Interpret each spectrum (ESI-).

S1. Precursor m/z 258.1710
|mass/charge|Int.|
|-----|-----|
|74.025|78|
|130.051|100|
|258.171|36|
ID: Likely formula C13H25NO4 ([M-H]-, ion C13H24NO4-). Likely class: Carboxylic acids and derivatives.
Assigned peaks: 74.025 C2H4NO2-; 130.051 C5H8NO3-; 258.171 C13H24NO4- precursor

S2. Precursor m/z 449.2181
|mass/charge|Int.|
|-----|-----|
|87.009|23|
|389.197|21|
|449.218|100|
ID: The ion is C24H33O8-.
Assigned peaks: 87.009 C3H3O3-; 389.197 C22H29O6- (loss of C2H4O2); 449.218 C24H33O8- precursor

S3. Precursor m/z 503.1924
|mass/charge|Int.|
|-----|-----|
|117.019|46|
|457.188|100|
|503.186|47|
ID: The ion is C26H31O10-.
Assigned peaks: 117.019 C4H5O4-; 457.188 C25H29O8- (loss of CH2O2)

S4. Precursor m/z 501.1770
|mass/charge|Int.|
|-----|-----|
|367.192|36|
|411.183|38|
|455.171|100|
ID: The ion is C26H29O10-. Likely class: Furopyrans.
Assigned peaks: 367.192 C23H27O4-; 411.183 C24H27O6- (loss of C2H2O4); 455.171 C25H27O8- (loss of CH2O2)

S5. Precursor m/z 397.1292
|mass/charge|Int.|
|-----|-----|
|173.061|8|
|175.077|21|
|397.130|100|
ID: Likely formula C22H22O7 ([M-H]-, ion C22H21O7-). This scan alone may not settle the call.
Assigned peaks: 173.061 C11H9O2-; 175.077 C11H11O2-; 397.130 C22H21O7- precursor

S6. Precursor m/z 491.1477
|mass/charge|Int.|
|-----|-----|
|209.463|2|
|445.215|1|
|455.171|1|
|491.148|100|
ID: The ion is C25H28ClO8-. This ion alone may not settle the call.

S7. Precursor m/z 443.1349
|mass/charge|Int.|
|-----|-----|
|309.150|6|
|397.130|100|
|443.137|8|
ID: The ion is C23H23O9-.
Assigned peaks: 309.150 C20H21O3-; 397.130 C22H21O7- (loss of CH2O2); 443.137 C23H23O9- precursor

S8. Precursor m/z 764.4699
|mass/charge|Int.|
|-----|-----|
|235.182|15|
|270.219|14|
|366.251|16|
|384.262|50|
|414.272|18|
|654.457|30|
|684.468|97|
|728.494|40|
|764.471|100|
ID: Likely formula C35H67N7O9 ([M+Cl]-, ion C35H67ClN7O9-).
Assigned peaks: 235.182 C14H23N2O-; 270.219 C14H28N3O2-; 384.262 C18H34N5O4-; 414.272 C19H36N5O5-; 728.494 C35H66N7O9- (loss of HCl); 764.471 C35H67ClN7O9- precursor

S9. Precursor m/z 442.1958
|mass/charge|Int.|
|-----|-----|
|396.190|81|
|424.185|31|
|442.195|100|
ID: The ion is C25H29O7-. The selected precursor is its M+1 isotope peak.

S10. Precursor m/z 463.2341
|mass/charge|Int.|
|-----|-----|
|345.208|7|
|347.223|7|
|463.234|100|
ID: Likely formula C25H36O8 ([M-H]-, ion C25H35O8-).
Assigned peaks: 345.208 C21H29O4-; 347.223 C21H31O4-; 463.234 C25H35O8- precursor

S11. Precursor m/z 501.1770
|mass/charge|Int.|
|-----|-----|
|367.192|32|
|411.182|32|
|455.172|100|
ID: The ion is C26H29O10-. Likely class: Furopyrans.
Assigned peaks: 367.192 C23H27O4-; 411.182 C24H27O6- (loss of C2H2O4); 455.172 C25H27O8- (loss of CH2O2)

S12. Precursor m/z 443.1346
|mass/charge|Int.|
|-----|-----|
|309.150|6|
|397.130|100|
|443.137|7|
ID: The ion is C23H23O9-.
Assigned peaks: 309.150 C20H21O3-; 397.130 C22H21O7- (loss of CH2O2); 443.137 C23H23O9- precursor

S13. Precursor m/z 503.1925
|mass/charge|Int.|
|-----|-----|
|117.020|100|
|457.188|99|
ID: The ion is C26H31O10-.
Assigned peaks: 117.020 C4H5O4-; 457.188 C25H29O8- (loss of CH2O2)

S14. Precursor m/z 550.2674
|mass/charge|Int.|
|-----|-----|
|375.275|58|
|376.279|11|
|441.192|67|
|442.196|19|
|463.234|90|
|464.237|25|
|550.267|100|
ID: Likely formula C29H37N5O6 ([M-H]-, ion C29H36N5O6-). This scan alone may not settle the call.
Assigned peaks: 441.192 C23H27N3O6-•; 463.234 C26H31N4O4- (loss of C3H5NO2); 550.267 C29H36N5O6- precursor

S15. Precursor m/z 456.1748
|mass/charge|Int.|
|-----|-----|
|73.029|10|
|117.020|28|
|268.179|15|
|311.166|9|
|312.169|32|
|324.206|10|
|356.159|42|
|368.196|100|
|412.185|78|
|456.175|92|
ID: Precursor loses CO2 to 412.185. Fragments with one fitting formula: 117.020 C4H5O4-, 73.029 C3H5O2-.

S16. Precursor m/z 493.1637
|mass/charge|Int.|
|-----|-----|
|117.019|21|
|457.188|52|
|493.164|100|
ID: The ion is C25H30ClO8-.
Assigned peaks: 117.019 C4H5O4-; 457.188 C25H29O8- (loss of HCl); 493.164 C25H30ClO8- precursor

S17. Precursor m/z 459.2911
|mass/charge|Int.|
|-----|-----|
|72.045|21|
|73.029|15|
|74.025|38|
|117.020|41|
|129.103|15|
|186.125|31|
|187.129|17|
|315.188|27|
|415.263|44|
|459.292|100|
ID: Likely formula C22H41N3O7 ([M-H]-, ion C22H40N3O7-). The selected precursor is its M+1 isotope peak.

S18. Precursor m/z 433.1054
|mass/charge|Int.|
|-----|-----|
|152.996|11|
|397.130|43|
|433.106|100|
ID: Ion formula probably C22H22ClO7-.
Assigned peaks: 152.996 C4H6ClO4-; 397.130 C22H21O7- (loss of HCl); 433.106 C22H22ClO7- precursor

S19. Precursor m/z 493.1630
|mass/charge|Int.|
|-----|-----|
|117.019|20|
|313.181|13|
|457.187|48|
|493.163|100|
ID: Ion formula probably C25H30ClO8-.
Assigned peaks: 117.019 C4H5O4-; 313.181 C20H25O3-; 457.187 C25H29O8- (loss of HCl); 493.163 C25H30ClO8- precursor
Candidates for C25H30O8 [M+Cl]-, with the chance of each: CC12C=CC(=O)C=C1CCC1C2C(=O)CC2(C)C1CCC2(O)C(=O)COC(=O)CCC(=O)O, p=0.15; other, p=0.85

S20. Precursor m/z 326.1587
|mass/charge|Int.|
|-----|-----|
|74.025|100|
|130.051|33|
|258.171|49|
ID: Likely formula C13H25NO4 ([M-H+HCOONa]-, ion C14H25NNaO6-). Likely class: Carboxylic acids and derivatives. This ion alone may not settle the call.
Assigned peaks: 74.025 C2H4NO2-; 130.051 C5H8NO3-; 258.171 C13H24NO4- (loss of CHNaO2)

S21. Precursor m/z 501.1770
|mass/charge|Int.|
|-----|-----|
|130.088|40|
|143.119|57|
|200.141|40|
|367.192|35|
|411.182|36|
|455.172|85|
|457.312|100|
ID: Ion formula probably C26H29O10-.

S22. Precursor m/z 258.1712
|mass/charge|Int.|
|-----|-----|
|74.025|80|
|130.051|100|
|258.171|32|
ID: Likely formula C13H25NO4 ([M-H]-, ion C13H24NO4-). Likely class: Carboxylic acids and derivatives.
Assigned peaks: 74.025 C2H4NO2-; 130.051 C5H8NO3-; 258.171 C13H24NO4- precursor

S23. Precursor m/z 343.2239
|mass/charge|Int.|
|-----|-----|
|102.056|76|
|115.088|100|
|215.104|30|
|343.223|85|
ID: Ion formula probably C17H31N2O5-. Likely class: Carboxylic acids and derivatives.
Assigned peaks: 102.056 C4H8NO2-; 115.088 C5H11N2O-; 215.104 C9H15N2O4-; 343.223 C17H31N2O5- precursor

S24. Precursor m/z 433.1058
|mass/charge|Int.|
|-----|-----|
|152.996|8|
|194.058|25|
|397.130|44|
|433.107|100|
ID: Ion formula probably C22H22ClO7-.
Assigned peaks: 152.996 C4H6ClO4-; 194.058 C10H10O4-•; 397.130 C22H21O7- (loss of HCl); 433.107 C22H22ClO7- precursor
Candidates for C22H22O7 [M+Cl]-, with the chance of each: Deoxypodophyllotoxin, COc1cc(C2c3cc4c(cc3CC3COC(=O)C32)OCO4)cc(OC)c1OC, p=0.17; other, p=0.83

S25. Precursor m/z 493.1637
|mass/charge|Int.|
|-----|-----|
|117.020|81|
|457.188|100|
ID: The ion is C25H30ClO8-.
Assigned peaks: 117.020 C4H5O4-; 457.188 C25H29O8- (loss of HCl)

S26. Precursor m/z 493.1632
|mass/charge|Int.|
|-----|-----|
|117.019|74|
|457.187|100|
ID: The ion is C25H30ClO8-.
Assigned peaks: 117.019 C4H5O4-; 457.187 C25H29O8- (loss of HCl)

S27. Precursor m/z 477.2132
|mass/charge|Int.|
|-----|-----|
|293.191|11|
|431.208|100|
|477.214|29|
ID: The ion is C25H33O9-.
Assigned peaks: 293.191 C21H25O-; 431.208 C24H31O7- (loss of CH2O2); 477.214 C25H33O9- precursor

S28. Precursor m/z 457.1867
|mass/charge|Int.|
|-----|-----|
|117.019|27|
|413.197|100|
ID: The ion is C25H29O8-.
Assigned peaks: 117.019 C4H5O4-; 413.197 C24H29O6- (loss of CO2)

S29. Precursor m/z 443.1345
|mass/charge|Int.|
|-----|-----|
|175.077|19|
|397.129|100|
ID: The ion is C23H23O9-.
Assigned peaks: 175.077 C11H11O2-; 397.129 C22H21O7- (loss of CH2O2)

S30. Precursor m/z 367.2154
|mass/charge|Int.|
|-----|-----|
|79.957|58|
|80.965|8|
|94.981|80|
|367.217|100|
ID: Ion formula probably C17H35O6S-.
Assigned peaks: 80.965 HO3S-; 94.981 CH3O3S-; 367.217 C17H35O6S- precursor
Candidates for C17H36O6S [M-H]-, with the chance of each: 3-(2-dodecoxyethoxy)-2-hydroxypropane-1-sulfonic acid, CCCCCCCCCCCCOCCOCC(O)CS(=O)(=O)O, p=0.18; CCCCCCCCCCCCC(O)COCC(O)CS(=O)(=O)O (in silico), p=0.04; other, p=0.78

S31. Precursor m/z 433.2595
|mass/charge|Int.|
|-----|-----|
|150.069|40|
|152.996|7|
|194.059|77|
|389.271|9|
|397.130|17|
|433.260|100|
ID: Ion formula probably C25H37O6-.
Assigned peaks: 150.069 C9H10O2-•; 194.059 C10H10O4-•; 389.271 C24H37O4- (loss of CO2); 433.260 C25H37O6- precursor
Candidates for C25H38O6 [M-H]-, with the chance of each: CC(=CCC1(C)C(=O)C(C)=C(O)C(C(=O)O)=C1C)CCC=C(C)CCC(O)C(C)(C)O (in silico), p=0.14; other, p=0.86

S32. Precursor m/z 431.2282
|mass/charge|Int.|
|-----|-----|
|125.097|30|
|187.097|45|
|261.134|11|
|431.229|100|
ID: Ion formula probably C21H35O9-.
Assigned peaks: 125.097 C8H13O-; 187.097 C9H15O4-; 261.134 C12H21O6-; 431.229 C21H35O9- precursor

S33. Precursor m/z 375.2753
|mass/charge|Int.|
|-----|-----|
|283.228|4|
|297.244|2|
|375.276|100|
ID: Likely formula C20H40O6 ([M-H]-, ion C20H39O6-). Likely class: Fatty Acyls.
Assigned peaks: 283.228 C17H31O3- (loss of C3H8O3); 297.244 C18H33O3- (loss of C2H6O3); 375.276 C20H39O6- precursor

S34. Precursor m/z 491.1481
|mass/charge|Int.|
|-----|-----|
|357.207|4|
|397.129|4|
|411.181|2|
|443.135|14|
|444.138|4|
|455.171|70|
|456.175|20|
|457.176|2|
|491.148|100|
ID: Ion formula probably C25H28ClO8-.
Assigned peaks: 397.129 C22H21O7- (loss of C3H7ClO); 455.171 C25H27O8- (loss of HCl); 491.148 C25H28ClO8- precursor
